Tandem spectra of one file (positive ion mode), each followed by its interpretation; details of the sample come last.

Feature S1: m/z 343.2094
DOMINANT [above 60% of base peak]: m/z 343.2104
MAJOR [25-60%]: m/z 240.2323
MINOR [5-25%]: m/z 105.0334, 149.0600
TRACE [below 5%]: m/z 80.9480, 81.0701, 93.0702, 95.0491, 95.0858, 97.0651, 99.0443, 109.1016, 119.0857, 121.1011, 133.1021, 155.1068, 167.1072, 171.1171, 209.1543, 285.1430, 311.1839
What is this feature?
Ion formula C16H32NaO6+; adduct and structure open. This ion alone may not settle the call. RT 9.4 min.

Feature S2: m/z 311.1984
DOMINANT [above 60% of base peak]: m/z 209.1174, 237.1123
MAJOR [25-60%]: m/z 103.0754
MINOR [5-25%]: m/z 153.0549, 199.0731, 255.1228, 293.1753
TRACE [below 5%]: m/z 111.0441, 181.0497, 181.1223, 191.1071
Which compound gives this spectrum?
Tentative composition C14H32O5P+. The call may need more than this one scan. Much of the strong signal is not assigned to this ion. RT 9.4 min.

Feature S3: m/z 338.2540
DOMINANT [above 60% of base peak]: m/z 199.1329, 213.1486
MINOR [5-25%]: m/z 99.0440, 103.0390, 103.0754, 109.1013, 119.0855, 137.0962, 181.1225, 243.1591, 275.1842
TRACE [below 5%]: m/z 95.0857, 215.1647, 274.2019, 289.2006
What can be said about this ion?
Ion C16H36NO6+, likely [M+NH4]+ of C16H32O6; structure open. Much of the strong signal is not assigned to this ion. RT 9.4 min.

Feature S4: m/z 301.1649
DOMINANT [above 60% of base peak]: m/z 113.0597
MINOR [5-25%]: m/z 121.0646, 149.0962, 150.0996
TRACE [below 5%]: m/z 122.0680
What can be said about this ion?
Tentative composition C15H25O6+. A better scan would help confirm this. RT 9.4 min.
Assigned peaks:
  113.0597 C6H9O2+
  121.0646 C8H9O+
  149.0962 C10H13O+
Ranked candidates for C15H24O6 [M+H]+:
  7% CCC(=O)OC1CC2CC(OC(=O)CO)C1(C)OC2(C)C
  3% CC(=O)COC1CC2CC(OCC(=O)O)C1(C)OC2(C)C
  90% none of these

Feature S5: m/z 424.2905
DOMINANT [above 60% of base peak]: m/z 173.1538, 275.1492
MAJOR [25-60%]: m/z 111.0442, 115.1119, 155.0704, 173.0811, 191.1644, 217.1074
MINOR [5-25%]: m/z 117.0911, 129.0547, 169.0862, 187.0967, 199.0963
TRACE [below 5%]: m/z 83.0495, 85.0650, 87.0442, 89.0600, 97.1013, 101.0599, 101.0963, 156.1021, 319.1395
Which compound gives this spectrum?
Ion C20H42NO8+, likely [M+NH4]+ of C20H38O8; structure open. RT 9.4 min.
Assigned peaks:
  83.0495 C5H7O+
  89.0600 C4H9O2+
  97.1013 C7H13+
  101.0599 C5H9O2+
  111.0442 C6H7O2+
  115.1119 C7H15O+
  117.0911 C6H13O2+
  129.0547 C6H9O3+
  155.0704 C8H11O3+
  169.0862 C9H13O3+
  173.0811 C8H13O4+
  173.1538 C10H21O2+
  187.0967 C9H15O4+
  191.1644 C10H23O3+
  199.0963 C10H15O4+
  217.1074 C10H17O5+

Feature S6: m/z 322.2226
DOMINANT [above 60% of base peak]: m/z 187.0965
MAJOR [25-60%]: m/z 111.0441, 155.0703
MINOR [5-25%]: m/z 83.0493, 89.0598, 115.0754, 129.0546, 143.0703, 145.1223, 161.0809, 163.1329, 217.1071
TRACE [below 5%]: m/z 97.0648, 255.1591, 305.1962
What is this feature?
Ion formula C15H32NO6+; adduct and structure open. RT 9.4 min.
Assigned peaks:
  83.0493 C5H7O+
  89.0598 C4H9O2+
  111.0441 C6H7O2+
  115.0754 C6H11O2+
  129.0546 C6H9O3+
  143.0703 C7H11O3+
  145.1223 C8H17O2+
  155.0703 C8H11O3+
  161.0809 C7H13O4+
  163.1329 C8H19O3+
  305.1962 C15H29O6+

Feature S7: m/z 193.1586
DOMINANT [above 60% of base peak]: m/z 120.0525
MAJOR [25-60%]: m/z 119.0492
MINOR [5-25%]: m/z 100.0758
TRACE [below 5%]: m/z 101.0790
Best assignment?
Ion formula C13H21O+; adduct and structure open. A better scan would help confirm this. Much of the strong signal is not assigned to this ion. RT 9.4 min.

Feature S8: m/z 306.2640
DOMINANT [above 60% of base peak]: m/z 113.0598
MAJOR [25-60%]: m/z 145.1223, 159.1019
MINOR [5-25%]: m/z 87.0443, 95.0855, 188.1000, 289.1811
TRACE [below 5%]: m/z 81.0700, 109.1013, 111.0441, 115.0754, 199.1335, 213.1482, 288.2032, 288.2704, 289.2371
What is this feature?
Ion C16H36NO4+, likely [M+NH4]+ of C16H32O4; structure open. RT 9.5 min.
Assigned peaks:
  87.0443 C4H7O2+
  95.0855 C7H11+
  109.1013 C8H13+
  113.0598 C6H9O2+
  145.1223 C8H17O2+
  159.1019 C8H15O3+

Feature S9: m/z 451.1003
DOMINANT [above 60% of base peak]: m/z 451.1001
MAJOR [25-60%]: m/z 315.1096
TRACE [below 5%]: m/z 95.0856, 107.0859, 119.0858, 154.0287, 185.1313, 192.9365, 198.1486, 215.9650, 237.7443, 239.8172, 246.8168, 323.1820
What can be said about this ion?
Tentative composition C22H20NaO9+. This ion alone may not settle the call. RT 9.5 min.

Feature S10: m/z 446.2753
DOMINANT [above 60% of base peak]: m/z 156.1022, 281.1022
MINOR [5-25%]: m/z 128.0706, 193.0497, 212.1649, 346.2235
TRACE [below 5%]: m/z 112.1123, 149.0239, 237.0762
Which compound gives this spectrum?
Ion formula C22H40NO8+; adduct and structure open. A better scan would help confirm this. RT 9.5 min.
Assigned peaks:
  149.0239 C8H5O3+
  156.1022 C8H14NO2+
  193.0497 C10H9O4+
  212.1649 C12H22NO2+
  237.0762 C12H13O5+
  346.2235 C17H32NO6+

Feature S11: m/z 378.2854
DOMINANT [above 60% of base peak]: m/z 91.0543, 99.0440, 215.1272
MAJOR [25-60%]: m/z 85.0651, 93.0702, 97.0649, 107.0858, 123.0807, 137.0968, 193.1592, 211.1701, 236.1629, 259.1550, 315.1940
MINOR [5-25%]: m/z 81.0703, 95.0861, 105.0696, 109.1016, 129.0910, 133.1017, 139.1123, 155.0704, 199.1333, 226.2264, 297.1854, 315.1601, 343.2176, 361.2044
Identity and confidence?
Tentative composition C19H40NO6+. This ion alone may not settle the call. RT 9.5 min.
Assigned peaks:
  81.0703 C6H9+
  85.0651 C5H9O+
  91.0543 C7H7+
  93.0702 C7H9+
  95.0861 C7H11+
  97.0649 C6H9O+
  99.0440 C5H7O2+
  105.0696 C8H9+
  107.0858 C8H11+
  109.1016 C8H13+
  123.0807 C8H11O+
  129.0910 C7H13O2+
  133.1017 C10H13+
  137.0968 C9H13O+
  139.1123 C9H15O+
  155.0704 C8H11O3+
  193.1592 C13H21O+
  199.1333 C11H19O3+

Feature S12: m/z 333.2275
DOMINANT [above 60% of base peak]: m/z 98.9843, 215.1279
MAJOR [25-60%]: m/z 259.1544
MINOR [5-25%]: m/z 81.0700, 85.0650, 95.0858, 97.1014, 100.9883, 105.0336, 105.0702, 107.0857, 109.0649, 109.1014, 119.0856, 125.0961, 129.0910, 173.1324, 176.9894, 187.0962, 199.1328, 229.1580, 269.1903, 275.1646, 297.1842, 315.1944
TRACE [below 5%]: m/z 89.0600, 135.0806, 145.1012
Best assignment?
Ion C17H33O6+, likely [M+H]+ of C17H32O6; structure open. RT 9.5 min.
Assigned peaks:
  81.0700 C6H9+
  85.0650 C5H9O+
  89.0600 C4H9O2+
  95.0858 C7H11+
  97.1014 C7H13+
  105.0336 C7H5O+
  105.0702 C8H9+
  107.0857 C8H11+
  109.0649 C7H9O+
  109.1014 C8H13+
  119.0856 C9H11+
  125.0961 C8H13O+
  129.0910 C7H13O2+
  135.0806 C9H11O+
  145.1012 C11H13+
  173.1324 C13H17+
  187.0962 C9H15O4+
  199.1328 C11H19O3+
  215.1279 C11H19O4+
  229.1580 C16H21O+
  259.1544 C13H23O5+

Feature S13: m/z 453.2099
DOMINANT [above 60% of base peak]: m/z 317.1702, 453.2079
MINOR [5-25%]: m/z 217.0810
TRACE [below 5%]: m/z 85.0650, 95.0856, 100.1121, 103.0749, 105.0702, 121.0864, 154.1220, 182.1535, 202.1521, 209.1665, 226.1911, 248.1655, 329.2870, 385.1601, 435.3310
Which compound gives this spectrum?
Ion formula C21H34NaO9+; adduct and structure open. This ion alone may not settle the call. RT 9.5 min.

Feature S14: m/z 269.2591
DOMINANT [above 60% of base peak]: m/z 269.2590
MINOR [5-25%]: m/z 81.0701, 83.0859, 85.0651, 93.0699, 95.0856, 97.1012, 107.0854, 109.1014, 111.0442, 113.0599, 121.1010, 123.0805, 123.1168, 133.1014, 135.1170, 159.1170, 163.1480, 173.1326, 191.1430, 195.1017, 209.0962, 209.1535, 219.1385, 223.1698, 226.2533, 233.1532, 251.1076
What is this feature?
Neutral losses: HNCO to 226.2533. Fragments with one fitting formula: 123.1168 C9H15+, 109.1014 C8H13+, 97.1012 C7H13+, 95.0856 C7H11+, 85.0651 C5H9O+, 83.0859 C6H11+, 81.0701 C6H9+. Formula: undetermined. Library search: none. RT 9.6 min.

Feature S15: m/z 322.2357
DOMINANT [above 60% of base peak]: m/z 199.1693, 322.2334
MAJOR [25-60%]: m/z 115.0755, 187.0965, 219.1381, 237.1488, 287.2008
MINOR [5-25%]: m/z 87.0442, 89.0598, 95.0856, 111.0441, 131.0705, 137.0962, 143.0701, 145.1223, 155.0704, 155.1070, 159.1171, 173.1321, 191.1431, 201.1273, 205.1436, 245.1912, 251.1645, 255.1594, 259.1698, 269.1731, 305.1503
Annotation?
Fragments with one fitting formula: 173.1321 C13H17+, 155.1070 C9H15O2+, 145.1223 C8H17O2+, 131.0705 C6H11O3+, 115.0755 C6H11O2+, 111.0441 C6H7O2+, 95.0856 C7H11+, 89.0598 C4H9O2+, 87.0442 C4H7O2+. Often a marker: 89.0598 (polyethylene glycol unit); isomers are possible. Formula: undetermined. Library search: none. RT 9.6 min.

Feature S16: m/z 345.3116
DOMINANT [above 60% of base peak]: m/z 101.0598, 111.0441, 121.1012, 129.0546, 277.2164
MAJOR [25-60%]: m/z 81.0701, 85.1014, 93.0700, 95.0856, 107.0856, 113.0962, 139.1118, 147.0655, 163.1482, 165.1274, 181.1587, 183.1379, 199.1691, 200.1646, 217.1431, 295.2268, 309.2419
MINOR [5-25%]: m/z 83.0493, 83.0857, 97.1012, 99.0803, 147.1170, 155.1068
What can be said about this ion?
Fragments with one fitting formula: 139.1118 C9H15O+, 129.0546 C6H9O3+, 121.1012 C9H13+, 113.0962 C7H13O+, 111.0441 C6H7O2+, 107.0856 C8H11+, 101.0598 C5H9O2+, 97.1012 C7H13+, 95.0856 C7H11+, 93.0700 C7H9+, 85.1014 C6H13+, 83.0857 C6H11+, 83.0493 C5H7O+, 81.0701 C6H9+. Formula: undetermined. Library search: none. RT 9.6 min.

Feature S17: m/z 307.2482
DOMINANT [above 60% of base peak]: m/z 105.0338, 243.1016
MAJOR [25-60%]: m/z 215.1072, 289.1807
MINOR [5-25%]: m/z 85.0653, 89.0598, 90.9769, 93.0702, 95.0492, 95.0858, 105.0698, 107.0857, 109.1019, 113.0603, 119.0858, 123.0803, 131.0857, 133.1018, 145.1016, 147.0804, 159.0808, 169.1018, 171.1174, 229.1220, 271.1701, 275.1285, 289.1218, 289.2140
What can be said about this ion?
Ion formula C16H35O5+; adduct and structure open. A better scan would help confirm this. RT 9.6 min.

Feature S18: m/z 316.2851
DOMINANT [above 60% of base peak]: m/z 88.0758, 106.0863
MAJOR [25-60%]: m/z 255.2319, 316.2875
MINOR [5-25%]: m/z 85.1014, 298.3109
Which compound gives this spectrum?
Ion C18H38NO3+, likely [M+H]+ of C18H37NO3; structure open. Likely class: Fatty Acyls. RT 9.7 min.
Assigned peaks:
  85.1014 C6H13+
  88.0758 C4H10NO+
  106.0863 C4H12NO2+
  255.2319 C16H31O2+
  316.2875 C18H38NO3+ precursor
Ranked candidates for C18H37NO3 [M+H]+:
  30% N,N-bis(2-hydroxyethyl)tetradecanamide, CCCCCCCCCCCCCC(=O)N(CCO)CCO
  70% none of these

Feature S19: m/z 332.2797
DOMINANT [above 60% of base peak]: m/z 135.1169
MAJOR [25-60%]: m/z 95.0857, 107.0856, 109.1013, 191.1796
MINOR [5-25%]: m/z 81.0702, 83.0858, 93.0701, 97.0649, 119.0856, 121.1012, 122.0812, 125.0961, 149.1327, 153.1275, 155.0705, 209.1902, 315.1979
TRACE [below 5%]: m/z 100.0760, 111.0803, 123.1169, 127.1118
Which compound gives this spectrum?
Ion C18H38NO4+, likely [M+NH4]+ of C18H34O4; structure open. RT 9.7 min.
Assigned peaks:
  81.0702 C6H9+
  83.0858 C6H11+
  93.0701 C7H9+
  95.0857 C7H11+
  97.0649 C6H9O+
  107.0856 C8H11+
  109.1013 C8H13+
  119.0856 C9H11+
  121.1012 C9H13+
  123.1169 C9H15+
  125.0961 C8H13O+
  135.1169 C10H15+
  149.1327 C11H17+
  153.1275 C10H17O+
  155.0705 C8H11O3+
Ranked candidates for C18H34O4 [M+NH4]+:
  29% CC(C)CC(C)(C#CC(C)(CC(C)C)OCCO)OCCO
  71% none of these

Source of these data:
Mass spectrometer: Q Exactive
Run type: blank
Data set: Moorea2021 Diel PearlJam Recharge
Repository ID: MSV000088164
